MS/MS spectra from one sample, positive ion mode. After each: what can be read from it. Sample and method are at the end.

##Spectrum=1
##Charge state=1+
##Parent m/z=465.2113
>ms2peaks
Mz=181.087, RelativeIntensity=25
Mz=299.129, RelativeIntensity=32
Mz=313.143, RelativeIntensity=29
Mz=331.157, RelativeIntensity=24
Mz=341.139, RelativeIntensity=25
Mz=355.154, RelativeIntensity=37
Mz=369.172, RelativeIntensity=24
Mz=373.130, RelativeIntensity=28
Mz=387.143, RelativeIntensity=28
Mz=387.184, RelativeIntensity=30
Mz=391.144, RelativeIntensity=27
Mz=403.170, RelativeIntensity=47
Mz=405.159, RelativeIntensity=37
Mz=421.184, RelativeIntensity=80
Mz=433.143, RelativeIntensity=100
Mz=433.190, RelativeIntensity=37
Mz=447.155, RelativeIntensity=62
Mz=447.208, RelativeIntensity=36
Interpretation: Tentative composition C24H33O9+. This scan alone may not settle the call. tR 391 s.

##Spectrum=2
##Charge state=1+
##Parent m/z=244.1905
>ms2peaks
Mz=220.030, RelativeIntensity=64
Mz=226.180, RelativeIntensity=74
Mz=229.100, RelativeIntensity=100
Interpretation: Mass differences fit H2O to 226.180. The ion is C13H26NO3+. This scan alone may not settle the call. tR 392 s.

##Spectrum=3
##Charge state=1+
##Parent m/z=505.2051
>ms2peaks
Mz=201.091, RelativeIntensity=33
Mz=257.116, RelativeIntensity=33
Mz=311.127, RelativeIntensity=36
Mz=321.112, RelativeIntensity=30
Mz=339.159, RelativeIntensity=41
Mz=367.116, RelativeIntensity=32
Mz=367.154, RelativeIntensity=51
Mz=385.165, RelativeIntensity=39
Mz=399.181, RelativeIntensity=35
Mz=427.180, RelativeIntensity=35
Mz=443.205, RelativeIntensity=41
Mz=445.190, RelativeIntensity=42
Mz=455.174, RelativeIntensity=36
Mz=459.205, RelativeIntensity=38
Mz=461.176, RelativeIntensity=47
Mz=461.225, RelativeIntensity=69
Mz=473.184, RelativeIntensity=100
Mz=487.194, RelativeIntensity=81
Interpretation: Mass differences fit H2O to 487.194. No formula scored well. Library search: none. tR 395 s.

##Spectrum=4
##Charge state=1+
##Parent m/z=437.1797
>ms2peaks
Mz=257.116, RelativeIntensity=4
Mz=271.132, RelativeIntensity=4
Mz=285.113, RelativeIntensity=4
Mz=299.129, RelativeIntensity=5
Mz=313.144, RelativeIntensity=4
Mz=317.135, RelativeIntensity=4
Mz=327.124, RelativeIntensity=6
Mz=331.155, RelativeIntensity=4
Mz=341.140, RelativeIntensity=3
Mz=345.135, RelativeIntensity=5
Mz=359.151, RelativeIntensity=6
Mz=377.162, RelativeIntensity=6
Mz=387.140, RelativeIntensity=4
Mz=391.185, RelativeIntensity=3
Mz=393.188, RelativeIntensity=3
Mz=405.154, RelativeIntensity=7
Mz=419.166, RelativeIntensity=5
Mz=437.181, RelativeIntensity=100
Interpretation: Mass differences fit CH4O to 405.154, CO2 to 393.188, C6H12O6 to 257.116. Tentative composition C22H29O9+. Another ion of the same compound would help confirm this. tR 396 s.

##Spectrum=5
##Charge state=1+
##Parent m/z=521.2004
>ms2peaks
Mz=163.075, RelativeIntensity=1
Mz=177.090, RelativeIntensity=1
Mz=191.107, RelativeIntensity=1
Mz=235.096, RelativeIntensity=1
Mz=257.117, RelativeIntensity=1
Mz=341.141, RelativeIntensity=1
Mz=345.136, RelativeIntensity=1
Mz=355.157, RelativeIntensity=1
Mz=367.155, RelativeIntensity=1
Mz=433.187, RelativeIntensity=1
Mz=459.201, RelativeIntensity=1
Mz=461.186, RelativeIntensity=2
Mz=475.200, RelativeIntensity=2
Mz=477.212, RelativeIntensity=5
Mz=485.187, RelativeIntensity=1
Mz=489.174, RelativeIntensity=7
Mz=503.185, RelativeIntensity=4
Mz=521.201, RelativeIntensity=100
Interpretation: Mass differences fit CH4O to 489.174. Assigned ions: 489.174 C25H29O10+, 459.201 C25H31O8+. Tentative composition C26H33O11+. tR 396 s.

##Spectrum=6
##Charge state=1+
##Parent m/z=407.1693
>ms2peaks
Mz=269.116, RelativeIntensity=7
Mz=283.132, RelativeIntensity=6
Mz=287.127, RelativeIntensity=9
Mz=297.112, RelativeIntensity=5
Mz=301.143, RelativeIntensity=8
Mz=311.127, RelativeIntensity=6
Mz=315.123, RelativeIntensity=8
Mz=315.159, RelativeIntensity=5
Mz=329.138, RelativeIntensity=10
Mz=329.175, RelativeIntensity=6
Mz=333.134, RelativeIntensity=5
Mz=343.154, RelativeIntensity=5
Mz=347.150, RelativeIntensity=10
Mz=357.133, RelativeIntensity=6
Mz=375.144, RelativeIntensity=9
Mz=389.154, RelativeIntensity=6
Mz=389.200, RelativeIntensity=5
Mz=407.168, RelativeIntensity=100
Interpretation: Assigned ions: 375.144 C20H23O7+, 357.133 C20H21O6+, 329.138 C19H21O5+, 301.143 C18H21O4+, 287.127 C17H19O4+, 269.116 C17H17O3+. Likely formula C21H26O8 ([M+H]+, ion C21H27O8+). Estimated probability 0.86. tR 402 s.

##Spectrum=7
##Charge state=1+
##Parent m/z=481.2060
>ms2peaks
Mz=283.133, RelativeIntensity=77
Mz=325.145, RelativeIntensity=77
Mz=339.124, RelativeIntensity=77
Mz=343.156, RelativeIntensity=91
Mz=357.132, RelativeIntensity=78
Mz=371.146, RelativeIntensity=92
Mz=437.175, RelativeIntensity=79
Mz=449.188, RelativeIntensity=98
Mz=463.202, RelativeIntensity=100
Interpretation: Tentative composition C24H33O10+. Another ion of the same compound would help confirm this. tR 403 s.

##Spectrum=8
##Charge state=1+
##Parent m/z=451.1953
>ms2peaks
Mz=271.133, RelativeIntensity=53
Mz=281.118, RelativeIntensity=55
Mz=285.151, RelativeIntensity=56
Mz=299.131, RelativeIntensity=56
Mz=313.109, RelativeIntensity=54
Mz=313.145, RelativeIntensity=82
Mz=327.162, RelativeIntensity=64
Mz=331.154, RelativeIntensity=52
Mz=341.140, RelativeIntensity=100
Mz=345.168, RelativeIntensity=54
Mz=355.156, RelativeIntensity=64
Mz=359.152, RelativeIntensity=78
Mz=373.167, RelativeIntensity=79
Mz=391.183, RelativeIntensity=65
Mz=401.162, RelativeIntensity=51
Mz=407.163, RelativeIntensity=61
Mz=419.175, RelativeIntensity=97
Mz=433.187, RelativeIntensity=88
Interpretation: Mass differences fit C6H12O6 to 271.133. Tentative composition C23H31O9+. This scan alone may not settle the call. tR 403 s.

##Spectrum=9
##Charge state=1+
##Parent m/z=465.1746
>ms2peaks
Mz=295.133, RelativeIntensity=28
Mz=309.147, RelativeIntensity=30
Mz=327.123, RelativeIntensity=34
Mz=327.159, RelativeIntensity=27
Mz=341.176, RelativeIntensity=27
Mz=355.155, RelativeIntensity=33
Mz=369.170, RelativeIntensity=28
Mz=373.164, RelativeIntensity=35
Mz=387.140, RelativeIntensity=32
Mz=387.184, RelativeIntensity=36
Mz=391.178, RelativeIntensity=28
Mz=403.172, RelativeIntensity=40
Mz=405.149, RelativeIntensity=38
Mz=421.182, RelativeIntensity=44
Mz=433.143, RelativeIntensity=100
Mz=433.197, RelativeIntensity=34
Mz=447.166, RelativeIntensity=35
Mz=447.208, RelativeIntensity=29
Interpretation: No formula scored well. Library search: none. tR 405 s.

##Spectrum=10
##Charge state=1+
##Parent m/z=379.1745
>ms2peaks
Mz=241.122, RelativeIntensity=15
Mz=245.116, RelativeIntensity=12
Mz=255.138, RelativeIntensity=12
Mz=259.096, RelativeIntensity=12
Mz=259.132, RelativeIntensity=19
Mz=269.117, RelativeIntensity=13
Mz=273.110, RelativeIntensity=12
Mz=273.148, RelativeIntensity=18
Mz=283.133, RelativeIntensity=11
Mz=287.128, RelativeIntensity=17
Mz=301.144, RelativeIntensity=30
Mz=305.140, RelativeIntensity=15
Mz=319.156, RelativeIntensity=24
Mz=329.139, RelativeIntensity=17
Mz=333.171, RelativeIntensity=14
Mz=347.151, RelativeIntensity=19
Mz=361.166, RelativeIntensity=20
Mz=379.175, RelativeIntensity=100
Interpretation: The ion is C20H27O7+. This scan alone may not settle the call. tR 405 s.

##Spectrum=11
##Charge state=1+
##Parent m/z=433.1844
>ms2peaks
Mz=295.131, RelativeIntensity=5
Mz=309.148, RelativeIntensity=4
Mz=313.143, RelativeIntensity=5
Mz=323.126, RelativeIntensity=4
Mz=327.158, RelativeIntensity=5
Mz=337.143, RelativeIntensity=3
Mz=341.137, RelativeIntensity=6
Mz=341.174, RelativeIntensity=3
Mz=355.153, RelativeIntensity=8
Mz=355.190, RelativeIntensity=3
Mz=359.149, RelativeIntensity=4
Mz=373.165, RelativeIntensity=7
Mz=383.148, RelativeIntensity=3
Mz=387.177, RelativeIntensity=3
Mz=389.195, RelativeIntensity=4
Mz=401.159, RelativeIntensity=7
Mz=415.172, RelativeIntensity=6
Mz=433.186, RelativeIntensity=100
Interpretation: Mass differences fit H2O to 415.172. Assigned ions: 415.172 C23H27O7+, 401.159 C22H25O7+, 355.153 C21H23O5+, 341.137 C20H21O5+. Tentative composition C23H29O8+. Estimated probability 0.77. tR 408 s.

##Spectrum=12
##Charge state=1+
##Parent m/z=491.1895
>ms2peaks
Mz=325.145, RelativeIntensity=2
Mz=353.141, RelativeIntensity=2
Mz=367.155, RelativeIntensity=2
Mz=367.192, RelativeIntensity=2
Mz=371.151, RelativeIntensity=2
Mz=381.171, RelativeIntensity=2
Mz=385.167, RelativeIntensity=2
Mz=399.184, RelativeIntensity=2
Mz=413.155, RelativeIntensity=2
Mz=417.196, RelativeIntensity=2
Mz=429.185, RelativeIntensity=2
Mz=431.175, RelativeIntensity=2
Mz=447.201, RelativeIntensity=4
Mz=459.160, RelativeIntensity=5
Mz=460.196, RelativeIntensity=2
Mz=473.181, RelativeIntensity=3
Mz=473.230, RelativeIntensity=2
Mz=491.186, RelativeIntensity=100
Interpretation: Tentative composition C23H32NaO10+. This scan alone may not settle the call. tR 409 s.

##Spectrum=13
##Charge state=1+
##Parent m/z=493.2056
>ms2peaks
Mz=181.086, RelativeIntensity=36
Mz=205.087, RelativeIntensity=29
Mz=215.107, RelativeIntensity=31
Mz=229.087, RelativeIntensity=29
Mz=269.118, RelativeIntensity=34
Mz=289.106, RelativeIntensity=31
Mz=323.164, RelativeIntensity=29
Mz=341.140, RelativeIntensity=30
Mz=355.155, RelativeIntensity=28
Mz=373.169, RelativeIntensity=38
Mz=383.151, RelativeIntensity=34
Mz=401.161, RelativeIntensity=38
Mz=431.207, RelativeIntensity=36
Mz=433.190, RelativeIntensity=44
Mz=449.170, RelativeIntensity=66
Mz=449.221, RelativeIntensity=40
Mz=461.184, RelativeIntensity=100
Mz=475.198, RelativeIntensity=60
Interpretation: Tentative composition C25H33O10+. This scan alone may not settle the call. tR 410 s.

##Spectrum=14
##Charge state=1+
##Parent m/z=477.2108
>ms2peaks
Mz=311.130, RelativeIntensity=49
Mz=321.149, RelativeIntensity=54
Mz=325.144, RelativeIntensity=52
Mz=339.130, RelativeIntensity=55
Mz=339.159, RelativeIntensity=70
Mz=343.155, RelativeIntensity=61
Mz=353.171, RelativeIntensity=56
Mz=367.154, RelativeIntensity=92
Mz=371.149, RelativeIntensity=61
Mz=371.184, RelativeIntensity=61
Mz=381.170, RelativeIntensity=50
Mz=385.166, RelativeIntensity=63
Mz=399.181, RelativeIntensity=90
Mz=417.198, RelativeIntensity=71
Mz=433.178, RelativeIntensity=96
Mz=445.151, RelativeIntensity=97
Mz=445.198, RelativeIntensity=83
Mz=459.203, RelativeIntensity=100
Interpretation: Tentative composition C25H33O9+. This scan alone may not settle the call. tR 412 s.

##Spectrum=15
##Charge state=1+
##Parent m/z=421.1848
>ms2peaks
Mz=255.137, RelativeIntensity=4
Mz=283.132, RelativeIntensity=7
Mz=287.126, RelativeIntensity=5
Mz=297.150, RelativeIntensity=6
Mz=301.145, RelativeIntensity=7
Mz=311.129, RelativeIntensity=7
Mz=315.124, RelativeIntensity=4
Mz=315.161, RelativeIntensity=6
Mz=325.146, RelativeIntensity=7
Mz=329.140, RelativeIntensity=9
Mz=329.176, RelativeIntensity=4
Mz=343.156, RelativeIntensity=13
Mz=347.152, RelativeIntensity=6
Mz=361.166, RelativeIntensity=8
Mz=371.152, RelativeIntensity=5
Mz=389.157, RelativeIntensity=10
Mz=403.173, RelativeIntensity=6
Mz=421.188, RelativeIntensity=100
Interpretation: Mass differences fit H2O to 403.173, CH4O to 389.157. No formula scored well. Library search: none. tR 416 s.

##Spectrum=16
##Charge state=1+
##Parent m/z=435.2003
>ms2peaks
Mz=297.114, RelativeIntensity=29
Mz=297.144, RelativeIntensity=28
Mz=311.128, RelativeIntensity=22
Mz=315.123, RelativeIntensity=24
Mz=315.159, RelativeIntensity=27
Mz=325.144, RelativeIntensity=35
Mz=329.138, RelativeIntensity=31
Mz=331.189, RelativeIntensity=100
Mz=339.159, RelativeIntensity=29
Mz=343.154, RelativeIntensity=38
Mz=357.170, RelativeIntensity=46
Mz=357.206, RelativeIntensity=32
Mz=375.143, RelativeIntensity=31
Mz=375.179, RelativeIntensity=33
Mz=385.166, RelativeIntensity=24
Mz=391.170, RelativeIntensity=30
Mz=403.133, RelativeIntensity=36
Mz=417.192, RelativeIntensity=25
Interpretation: Mass differences fit C2H4O2 to 375.179. The ion is C23H31O8+. This scan alone may not settle the call. tR 419 s.

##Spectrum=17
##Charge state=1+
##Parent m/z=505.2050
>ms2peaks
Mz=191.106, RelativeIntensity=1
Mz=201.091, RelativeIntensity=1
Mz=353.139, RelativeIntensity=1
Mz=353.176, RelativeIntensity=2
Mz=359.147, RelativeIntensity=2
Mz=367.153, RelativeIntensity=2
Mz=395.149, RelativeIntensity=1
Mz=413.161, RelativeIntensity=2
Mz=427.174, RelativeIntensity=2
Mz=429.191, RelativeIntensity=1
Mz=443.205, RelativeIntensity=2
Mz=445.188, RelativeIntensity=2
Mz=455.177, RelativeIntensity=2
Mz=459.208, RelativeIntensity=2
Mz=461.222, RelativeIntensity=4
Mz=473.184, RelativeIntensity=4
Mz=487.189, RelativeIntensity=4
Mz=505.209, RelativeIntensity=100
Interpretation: Mass differences fit C6H10O4 to 359.147. No formula scored well. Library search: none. tR 419 s.

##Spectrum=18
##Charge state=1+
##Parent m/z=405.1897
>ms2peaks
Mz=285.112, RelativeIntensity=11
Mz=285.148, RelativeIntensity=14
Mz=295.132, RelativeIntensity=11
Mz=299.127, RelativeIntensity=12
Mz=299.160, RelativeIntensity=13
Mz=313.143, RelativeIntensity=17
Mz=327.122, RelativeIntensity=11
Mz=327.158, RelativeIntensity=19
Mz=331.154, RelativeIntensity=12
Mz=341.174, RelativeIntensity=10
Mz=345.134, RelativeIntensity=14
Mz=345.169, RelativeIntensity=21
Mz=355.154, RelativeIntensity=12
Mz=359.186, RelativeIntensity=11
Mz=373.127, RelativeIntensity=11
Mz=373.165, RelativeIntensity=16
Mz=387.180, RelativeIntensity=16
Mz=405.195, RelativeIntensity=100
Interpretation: Mass differences fit CH2O2 + H2O to 341.174. Candidate ion formulas, none certain: C23H25N4O3+ (86% of fragment height). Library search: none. tR 419 s.

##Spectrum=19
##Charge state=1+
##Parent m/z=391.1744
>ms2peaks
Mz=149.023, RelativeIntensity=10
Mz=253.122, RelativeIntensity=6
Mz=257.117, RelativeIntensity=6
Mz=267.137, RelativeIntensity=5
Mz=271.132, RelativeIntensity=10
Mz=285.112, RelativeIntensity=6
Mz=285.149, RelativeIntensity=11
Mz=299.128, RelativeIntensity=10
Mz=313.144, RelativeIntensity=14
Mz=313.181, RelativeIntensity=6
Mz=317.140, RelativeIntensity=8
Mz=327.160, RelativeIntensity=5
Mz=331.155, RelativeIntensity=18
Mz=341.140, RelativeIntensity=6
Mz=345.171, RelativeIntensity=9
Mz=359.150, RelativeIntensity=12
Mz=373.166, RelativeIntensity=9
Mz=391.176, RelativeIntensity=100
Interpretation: The ion is C21H27O7+. This scan alone may not settle the call. tR 424 s.

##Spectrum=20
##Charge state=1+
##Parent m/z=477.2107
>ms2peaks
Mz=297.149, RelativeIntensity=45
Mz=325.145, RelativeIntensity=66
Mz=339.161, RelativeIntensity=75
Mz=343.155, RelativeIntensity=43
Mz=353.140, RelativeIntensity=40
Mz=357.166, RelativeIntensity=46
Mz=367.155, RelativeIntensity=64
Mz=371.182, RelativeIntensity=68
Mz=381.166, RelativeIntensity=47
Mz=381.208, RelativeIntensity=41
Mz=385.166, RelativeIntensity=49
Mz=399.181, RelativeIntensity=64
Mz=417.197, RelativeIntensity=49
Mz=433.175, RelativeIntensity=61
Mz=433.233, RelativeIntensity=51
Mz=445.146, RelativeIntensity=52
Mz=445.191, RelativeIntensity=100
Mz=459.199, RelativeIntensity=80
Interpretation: Mass differences fit H2O to 459.199. The ion is C25H33O9+. This scan alone may not settle the call. tR 438 s.

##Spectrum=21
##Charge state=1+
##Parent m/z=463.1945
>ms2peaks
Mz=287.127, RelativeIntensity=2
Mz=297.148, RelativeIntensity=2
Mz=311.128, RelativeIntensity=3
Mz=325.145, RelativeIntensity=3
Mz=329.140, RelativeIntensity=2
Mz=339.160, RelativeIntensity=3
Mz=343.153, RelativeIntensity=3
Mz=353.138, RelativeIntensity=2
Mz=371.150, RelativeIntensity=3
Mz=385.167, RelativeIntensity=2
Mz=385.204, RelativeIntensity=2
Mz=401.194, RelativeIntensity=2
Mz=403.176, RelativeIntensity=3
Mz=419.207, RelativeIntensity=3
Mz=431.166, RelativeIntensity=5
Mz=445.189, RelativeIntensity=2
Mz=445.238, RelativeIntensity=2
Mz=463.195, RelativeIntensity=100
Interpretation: Mass differences fit CH4O to 431.166. Assigned ions: 343.153 C20H23O5+, 311.128 C19H19O4+. The ion is C24H31O9+. tR 446 s.

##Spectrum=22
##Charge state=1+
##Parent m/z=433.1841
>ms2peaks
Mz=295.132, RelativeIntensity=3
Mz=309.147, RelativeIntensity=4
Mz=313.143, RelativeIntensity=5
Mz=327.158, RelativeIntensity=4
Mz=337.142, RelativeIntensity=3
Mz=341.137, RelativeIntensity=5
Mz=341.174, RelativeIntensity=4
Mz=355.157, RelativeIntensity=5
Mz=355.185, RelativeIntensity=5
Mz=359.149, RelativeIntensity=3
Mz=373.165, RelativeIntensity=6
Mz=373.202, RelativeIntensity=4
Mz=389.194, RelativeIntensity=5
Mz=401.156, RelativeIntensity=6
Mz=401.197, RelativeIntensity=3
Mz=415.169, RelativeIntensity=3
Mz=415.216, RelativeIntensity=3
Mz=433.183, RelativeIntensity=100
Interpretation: Mass differences fit CO2 to 389.194. Tentative composition C23H29O8+. This scan alone may not settle the call. Estimated probability 0.74. tR 450 s.

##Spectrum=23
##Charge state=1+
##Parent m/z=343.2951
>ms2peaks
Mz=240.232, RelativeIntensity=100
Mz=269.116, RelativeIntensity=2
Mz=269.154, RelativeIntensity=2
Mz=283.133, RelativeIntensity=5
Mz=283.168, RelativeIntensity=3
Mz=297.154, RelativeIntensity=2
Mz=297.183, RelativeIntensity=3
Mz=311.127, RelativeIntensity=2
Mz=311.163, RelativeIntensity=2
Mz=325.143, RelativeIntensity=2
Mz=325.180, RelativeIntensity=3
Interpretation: The ion is C19H39N2O3+. Class: Carboxylic acids and derivatives. This scan alone may not settle the call. Estimated probability 0.97. tR 451 s.

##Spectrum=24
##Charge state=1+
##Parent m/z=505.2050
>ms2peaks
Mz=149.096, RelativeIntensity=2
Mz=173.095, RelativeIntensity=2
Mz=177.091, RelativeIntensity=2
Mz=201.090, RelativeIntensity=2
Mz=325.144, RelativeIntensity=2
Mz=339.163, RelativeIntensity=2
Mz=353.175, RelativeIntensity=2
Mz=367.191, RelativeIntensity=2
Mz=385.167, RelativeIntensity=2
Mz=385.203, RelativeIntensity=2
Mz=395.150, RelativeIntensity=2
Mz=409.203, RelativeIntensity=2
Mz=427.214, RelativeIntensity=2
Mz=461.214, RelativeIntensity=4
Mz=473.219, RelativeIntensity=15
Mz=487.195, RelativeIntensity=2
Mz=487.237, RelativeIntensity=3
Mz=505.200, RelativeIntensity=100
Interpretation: Mass differences fit H2O to 487.195, CO2 to 461.214. Fragments with one fitting formula: 149.096 C10H13O+. No formula scored well. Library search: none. tR 464 s.

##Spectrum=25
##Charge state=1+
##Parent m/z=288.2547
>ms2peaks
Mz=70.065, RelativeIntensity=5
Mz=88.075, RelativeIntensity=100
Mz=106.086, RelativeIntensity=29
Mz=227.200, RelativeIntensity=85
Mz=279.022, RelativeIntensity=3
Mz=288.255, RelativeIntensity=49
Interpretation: Fragments with one fitting formula: 106.086 C4H12NO2+, 88.075 C4H10NO+. No formula scored well. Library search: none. tR 467 s.

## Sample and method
Source given for the study: environmental samples
MS platform: Q Exactive
Study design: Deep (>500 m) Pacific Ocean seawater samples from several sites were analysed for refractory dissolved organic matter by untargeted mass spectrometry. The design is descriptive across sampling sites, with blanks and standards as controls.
Material: deep seawater dissolved organic matter
Setting: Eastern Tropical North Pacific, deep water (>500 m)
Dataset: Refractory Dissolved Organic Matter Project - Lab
Keywords: dissolved organic matter
